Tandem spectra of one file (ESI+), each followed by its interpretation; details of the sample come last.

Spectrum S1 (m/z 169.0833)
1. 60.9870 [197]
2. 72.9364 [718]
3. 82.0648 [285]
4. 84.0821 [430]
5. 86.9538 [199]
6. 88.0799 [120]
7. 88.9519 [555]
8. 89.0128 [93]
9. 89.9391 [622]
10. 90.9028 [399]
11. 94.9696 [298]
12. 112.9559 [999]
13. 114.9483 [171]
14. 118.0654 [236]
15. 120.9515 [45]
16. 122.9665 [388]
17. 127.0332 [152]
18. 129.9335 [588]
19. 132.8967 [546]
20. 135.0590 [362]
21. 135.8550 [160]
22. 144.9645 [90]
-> Unassigned. Elutes at 3.5 min.

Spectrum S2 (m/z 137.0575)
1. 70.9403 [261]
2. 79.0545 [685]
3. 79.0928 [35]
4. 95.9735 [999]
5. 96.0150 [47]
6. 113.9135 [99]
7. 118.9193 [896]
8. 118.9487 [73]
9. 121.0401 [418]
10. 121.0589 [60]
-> Tentative composition C6H10NaO2+. Another ion of the same compound would help confirm this. Much of the strong signal is not assigned to this ion. Elutes at 3.5 min.

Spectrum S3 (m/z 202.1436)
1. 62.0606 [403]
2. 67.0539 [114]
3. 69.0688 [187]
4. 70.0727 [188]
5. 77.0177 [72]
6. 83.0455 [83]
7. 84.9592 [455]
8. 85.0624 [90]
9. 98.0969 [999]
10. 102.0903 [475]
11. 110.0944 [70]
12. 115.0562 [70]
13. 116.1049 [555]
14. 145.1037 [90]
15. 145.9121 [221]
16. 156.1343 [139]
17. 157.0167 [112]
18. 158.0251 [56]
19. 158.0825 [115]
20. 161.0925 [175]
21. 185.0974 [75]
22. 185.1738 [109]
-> Fragments: 98.0969 C6H12N+, 69.0688 C5H9+, 62.0606 C2H8NO+. Ion C10H20NO3+, likely [M+H]+ of C10H19NO3; structure open. Elutes at 3.6 min.

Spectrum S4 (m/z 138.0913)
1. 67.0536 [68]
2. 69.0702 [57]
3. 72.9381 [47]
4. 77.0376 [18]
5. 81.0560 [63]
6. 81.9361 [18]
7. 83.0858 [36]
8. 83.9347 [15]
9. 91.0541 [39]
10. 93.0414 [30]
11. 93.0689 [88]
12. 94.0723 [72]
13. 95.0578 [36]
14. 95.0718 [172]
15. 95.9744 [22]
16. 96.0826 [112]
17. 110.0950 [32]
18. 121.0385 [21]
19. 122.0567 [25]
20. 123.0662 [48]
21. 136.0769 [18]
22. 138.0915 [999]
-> Neutral losses: CH3NO to 93.0689. Composition C8H12NO+; not identified further. Elutes at 3.6 min.

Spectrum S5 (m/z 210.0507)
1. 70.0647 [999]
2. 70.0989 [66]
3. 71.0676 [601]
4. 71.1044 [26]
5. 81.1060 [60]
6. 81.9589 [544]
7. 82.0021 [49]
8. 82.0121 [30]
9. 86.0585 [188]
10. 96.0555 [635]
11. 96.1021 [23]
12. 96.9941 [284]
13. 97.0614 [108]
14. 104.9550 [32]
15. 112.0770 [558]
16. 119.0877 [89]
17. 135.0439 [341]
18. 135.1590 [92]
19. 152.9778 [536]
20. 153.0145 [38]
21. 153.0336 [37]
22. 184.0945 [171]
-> By mass alone: 96.0555 C4H6N3+, 70.0647 C4H8N+. Possible markers: 70.0647 (proline immonium). Elutes at 3.7 min.

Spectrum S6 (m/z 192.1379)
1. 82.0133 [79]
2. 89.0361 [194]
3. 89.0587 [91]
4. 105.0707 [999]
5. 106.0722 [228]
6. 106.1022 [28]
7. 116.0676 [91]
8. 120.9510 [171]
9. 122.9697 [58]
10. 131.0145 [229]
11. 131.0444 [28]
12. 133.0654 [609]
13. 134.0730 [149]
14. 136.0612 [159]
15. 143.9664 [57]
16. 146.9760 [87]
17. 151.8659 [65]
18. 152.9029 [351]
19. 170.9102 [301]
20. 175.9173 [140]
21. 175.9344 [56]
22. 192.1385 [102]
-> Neutral losses: C3H9N to 133.0654. Main product ions: 133.0654 C9H9O+, 105.0707 C8H9+. Tentative composition C12H18NO+. Elutes at 3.7 min.

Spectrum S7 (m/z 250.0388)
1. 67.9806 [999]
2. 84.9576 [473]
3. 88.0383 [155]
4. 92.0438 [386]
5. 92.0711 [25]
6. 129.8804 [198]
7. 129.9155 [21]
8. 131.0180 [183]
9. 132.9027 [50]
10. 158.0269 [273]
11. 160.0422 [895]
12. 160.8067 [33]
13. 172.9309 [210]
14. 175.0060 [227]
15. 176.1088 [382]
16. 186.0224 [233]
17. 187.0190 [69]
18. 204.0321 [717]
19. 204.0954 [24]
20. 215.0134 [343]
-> Neutral losses: CH2O2 + H2O to 186.0224, C2H5NO2 to 175.0060. Elutes at 3.7 min.

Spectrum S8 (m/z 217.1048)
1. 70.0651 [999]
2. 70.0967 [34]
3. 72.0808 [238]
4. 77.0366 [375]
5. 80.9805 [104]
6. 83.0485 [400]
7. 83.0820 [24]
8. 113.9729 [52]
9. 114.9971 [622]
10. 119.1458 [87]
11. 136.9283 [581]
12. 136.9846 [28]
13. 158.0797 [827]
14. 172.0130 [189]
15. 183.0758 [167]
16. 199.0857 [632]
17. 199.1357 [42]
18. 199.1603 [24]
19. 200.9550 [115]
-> By mass alone: 72.0808 C4H10N+, 70.0651 C4H8N+. Possible markers: 70.0651 (proline immonium). Elutes at 3.7 min.

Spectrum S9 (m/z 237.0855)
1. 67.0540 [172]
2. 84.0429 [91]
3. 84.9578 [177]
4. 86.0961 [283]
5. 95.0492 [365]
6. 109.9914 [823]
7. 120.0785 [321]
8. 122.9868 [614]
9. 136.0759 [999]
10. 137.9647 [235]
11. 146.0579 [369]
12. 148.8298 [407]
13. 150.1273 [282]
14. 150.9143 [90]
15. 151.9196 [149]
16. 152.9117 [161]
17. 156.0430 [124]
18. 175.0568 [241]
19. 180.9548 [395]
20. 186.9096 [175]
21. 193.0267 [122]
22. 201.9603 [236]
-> Tentative composition C11H13N2O4+. A better scan would help confirm this. Much of the strong signal is not assigned to this ion. Elutes at 3.8 min.

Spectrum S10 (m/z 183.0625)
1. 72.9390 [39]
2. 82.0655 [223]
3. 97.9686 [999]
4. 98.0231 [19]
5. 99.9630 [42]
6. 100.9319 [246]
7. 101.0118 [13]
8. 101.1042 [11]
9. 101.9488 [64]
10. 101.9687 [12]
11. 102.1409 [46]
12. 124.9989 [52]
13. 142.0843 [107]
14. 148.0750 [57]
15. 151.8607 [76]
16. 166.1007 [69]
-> Likely inorganic or metal-containing ion. A better scan would help confirm this. Elutes at 3.8 min.

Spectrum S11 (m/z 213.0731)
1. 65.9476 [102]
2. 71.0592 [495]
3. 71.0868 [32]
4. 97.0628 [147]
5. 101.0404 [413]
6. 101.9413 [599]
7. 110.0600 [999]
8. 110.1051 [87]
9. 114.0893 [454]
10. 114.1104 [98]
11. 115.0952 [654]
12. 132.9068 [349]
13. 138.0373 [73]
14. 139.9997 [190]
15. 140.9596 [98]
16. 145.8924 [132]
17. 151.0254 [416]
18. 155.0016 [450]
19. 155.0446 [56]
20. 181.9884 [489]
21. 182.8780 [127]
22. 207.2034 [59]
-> Neutral losses: H3PO4 to 115.0952. By mass alone: 155.0446 C6H7N2O3+. Elutes at 3.8 min.

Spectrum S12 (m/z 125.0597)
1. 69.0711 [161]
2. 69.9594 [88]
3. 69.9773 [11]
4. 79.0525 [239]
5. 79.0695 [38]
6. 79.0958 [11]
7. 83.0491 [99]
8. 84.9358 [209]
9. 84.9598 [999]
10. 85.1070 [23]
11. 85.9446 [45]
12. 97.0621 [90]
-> Tentative composition C7H9O2+. A better scan would help confirm this. Much of the strong signal is not assigned to this ion. Elutes at 3.9 min.

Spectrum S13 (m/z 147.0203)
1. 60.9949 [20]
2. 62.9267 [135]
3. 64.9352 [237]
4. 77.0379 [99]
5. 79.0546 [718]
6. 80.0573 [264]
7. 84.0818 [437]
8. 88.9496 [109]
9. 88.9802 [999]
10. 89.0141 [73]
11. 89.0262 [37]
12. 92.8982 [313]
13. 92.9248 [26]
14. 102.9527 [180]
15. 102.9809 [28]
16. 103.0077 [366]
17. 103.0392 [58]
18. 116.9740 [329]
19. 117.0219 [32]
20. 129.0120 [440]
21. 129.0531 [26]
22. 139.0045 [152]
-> By mass alone: 79.0546 C6H7+. Elutes at 4.0 min.

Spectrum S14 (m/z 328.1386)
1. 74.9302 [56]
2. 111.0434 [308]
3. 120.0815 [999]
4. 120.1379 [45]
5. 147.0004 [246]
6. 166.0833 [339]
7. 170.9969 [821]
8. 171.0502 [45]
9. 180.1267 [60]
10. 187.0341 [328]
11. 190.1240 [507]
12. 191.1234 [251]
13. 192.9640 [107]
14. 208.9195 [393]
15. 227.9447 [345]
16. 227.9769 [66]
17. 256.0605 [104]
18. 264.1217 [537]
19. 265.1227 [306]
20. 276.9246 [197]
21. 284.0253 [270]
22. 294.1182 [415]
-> Neutral losses: CH2O2 + H2O to 264.1217. Fragment formulas: 264.1217 C14H18NO4+, 171.0502 C4H11O7+, 120.0815 C8H10N+, 111.0434 C6H7O2+. Tentative composition C15H22NO7+. Much of the strong signal is not assigned to this ion. Elutes at 4.0 min.

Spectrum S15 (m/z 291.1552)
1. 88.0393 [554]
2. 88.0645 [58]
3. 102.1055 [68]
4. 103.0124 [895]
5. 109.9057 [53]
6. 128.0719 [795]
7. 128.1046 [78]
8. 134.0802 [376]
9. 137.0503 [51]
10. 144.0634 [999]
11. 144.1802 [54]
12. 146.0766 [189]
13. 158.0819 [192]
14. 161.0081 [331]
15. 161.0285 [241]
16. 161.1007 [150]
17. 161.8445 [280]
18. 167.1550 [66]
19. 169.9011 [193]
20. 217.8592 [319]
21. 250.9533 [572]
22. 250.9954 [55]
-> By mass alone: 158.0819 C7H12NO3+, 134.0802 C5H12NO3+, 88.0393 C3H6NO2+. Elutes at 4.0 min.

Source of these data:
Organism: Homo sapiens
Instrument: 6540 Q-TOF LC/MS
Time: 16 h
Material: MAIT cells (CD161+ TCR Va7.2+), intracellular extract
Treatment: IL-12/IL-18 plus anti-CD3/CD28
Title: Metabolomics Workbench ST001653 - GNPS Mucosal-Associated-Invariant-T (MAIT) cells stimulated with IL-12/IL-12, anti-CD3/CD28 or both for 16 hours
Tags: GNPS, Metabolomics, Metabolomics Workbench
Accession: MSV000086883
